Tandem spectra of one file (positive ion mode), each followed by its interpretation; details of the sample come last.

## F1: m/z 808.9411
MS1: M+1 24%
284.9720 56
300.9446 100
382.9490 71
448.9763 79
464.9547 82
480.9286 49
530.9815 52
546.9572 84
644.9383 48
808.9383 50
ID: Probably not a sample metabolite as such: salt cluster ion, C16H27O20PNa7K2+. (p = 0.73). Elutes at 1089 s. Collision energy 20.

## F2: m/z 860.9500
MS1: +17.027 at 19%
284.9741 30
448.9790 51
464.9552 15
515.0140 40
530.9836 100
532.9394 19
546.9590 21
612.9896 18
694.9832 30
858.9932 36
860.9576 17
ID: Probably not a sample metabolite as such: salt cluster ion, C17H28O22PNa9K+. (p = 0.61). Elutes at 1088 s. Collision energy 20.

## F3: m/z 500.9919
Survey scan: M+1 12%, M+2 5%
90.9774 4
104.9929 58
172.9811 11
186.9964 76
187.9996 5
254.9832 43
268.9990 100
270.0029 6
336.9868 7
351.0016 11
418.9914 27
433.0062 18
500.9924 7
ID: Ranked ion formulas (unconfirmed): C17H13N2O12S2+, score 0.10. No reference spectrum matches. Elutes at 1041 s. Collision energy 20.

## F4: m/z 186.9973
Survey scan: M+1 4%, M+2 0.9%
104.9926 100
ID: Probably not a sample metabolite as such: salt cluster ion, C4H6O4Na3+. This scan alone may not settle the call. (p = 0.95). Elutes at 1058 s. Collision energy 20.

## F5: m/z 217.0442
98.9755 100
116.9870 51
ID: Likely inorganic or metal-containing ion. (p = 0.80). Elutes at 1442 s. Collision energy 20.

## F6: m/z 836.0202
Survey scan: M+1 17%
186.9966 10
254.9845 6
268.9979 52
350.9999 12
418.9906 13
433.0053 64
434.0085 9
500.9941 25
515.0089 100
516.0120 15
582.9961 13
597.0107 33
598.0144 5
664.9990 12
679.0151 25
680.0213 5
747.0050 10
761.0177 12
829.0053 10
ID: Likely multiply charged ion. This ion alone may not settle the call. (p = 0.90). Elutes at 1047 s. Collision energy 20.

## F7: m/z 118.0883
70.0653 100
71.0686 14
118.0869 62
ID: Ion formula C5H12NO2+; adduct and structure open. (p = 0.96). Elutes at 1005 s. Collision energy 20.
Annotated peaks: 70.0653 = C4H8N+ (CH4O2 lost); 118.0869 = C5H12NO2+ precursor

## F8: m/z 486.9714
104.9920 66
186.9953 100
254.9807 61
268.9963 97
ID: Probably not a sample metabolite as such: salt cluster ion, C10H12O10F3Na6+. This scan alone may not settle the call. (p = 0.70). Elutes at 1066 s. Collision energy 20.

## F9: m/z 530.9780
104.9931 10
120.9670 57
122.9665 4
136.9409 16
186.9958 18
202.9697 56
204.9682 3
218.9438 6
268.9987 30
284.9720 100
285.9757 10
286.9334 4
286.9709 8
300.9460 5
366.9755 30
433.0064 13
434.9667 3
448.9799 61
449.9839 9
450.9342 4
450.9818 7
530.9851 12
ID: Likely inorganic or metal-containing ion. (p = 0.80). Elutes at 1087 s. Collision energy 20.

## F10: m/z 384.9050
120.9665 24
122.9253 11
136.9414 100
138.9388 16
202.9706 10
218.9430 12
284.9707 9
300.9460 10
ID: Likely inorganic or metal-containing ion. (p = 0.80). Elutes at 1107 s. Collision energy 20.

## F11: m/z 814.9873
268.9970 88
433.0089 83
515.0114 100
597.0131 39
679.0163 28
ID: Probably not a sample metabolite as such: salt cluster ion, C18H24O18F3Na10+. (p = 0.61). Elutes at 1066 s. Collision energy 20.

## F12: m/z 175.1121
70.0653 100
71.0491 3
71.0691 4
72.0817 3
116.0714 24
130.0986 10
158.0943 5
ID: No formula scored well. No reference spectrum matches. Elutes at 1020 s. Collision energy 20.

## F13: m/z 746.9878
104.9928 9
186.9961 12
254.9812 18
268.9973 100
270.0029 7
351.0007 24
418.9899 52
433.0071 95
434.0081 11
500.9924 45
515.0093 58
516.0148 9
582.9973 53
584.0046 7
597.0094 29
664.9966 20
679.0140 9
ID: Probably not a sample metabolite as such: salt cluster ion, C16H25O18ClNa9+. (p = 0.77). Elutes at 1067 s. Collision energy 20.

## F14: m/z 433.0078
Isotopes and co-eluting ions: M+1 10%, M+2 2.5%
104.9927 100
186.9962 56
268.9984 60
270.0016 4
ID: Probably not a sample metabolite as such: salt cluster ion, C10H15O10Na6+. (p = 0.87). Elutes at 1058 s. Collision energy 20.

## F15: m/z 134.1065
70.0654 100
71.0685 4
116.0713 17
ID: No formula scored well. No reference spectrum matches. Elutes at 1002 s. Collision energy 20.

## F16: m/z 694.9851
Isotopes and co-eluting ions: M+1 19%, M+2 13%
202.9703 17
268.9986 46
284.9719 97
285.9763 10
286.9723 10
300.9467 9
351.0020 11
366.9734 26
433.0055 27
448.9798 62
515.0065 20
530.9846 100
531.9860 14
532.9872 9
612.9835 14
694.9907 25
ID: Probably not a sample metabolite as such: salt cluster ion, C14H24O18PNa8+. (p = 0.85). Elutes at 1079 s. Collision energy 20.

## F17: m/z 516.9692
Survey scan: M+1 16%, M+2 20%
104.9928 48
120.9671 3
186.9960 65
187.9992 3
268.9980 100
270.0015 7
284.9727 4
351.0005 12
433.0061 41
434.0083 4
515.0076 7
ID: Probably not a sample metabolite as such: salt cluster ion, C9H16O14PNa6+. (p = 0.80). Elutes at 1080 s. Collision energy 20.

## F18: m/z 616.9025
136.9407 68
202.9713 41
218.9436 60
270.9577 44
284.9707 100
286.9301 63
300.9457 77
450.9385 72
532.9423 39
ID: Likely inorganic or metal-containing ion. (p = 0.80). Elutes at 1102 s. Collision energy 20.

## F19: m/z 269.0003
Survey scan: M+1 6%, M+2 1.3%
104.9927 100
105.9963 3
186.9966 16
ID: Probably not a sample metabolite as such: salt cluster ion, C6H9O6Na4+. (p = 0.97). Elutes at 1058 s. Collision energy 20.

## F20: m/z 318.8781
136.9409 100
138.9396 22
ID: Likely inorganic or metal-containing ion. This scan alone may not settle the call. (p = 0.78). Elutes at 1116 s. Collision energy 20.

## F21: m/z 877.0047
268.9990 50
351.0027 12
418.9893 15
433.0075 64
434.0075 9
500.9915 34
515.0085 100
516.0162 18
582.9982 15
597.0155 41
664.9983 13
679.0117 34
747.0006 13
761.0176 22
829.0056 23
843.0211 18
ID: Mass differences fit H2S to 843.0211, CH4S to 829.0056. No formula scored well. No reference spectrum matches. Elutes at 1047 s. Collision energy 20.

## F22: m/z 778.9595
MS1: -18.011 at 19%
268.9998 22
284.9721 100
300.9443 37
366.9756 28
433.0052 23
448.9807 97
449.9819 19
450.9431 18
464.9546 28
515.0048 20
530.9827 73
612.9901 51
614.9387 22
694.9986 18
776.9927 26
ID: Probably not a sample metabolite as such: salt cluster ion, C15H25O20PNa8K+. (p = 0.89). Elutes at 1092 s. Collision energy 20.

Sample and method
Organism: Homo sapiens
Mass spectrometer: Bruker Impact II QqTOF
Clinical group: compensated NAFLD-related cirrhosis
Method: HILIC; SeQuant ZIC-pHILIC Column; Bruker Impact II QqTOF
Material: serum
Sample: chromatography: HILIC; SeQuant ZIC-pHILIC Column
Data set: Cirrhosis-related metabolomics study
